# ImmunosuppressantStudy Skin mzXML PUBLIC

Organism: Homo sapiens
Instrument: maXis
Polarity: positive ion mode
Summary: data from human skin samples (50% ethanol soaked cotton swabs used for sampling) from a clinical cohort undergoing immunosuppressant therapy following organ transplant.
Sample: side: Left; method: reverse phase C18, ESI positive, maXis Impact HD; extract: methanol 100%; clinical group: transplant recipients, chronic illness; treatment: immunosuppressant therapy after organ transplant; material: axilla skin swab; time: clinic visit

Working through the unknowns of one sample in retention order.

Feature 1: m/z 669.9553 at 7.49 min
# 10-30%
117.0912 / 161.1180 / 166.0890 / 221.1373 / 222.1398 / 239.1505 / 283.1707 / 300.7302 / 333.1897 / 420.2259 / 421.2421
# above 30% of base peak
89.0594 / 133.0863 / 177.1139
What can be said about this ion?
Small ions: 161.1180 C8H17O3+, 89.0594 C4H9O2+.

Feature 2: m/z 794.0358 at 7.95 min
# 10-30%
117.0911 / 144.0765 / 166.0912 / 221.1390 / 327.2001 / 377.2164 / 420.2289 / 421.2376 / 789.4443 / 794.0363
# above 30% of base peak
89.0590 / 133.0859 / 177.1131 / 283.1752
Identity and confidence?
Small ions: 144.0765 C5H10N3O2+, 89.0590 C4H9O2+.

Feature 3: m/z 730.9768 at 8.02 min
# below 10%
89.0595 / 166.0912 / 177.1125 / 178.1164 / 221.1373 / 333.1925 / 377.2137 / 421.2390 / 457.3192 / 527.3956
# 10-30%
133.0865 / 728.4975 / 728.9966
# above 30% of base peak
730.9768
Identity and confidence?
Small ions: 89.0595 C4H9O2+.

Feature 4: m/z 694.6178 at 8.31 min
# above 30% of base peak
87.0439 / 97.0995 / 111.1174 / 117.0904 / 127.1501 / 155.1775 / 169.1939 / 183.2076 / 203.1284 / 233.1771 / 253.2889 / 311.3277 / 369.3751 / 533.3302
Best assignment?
Small ions: 111.1174 C8H15+, 87.0439 C4H7O2+.
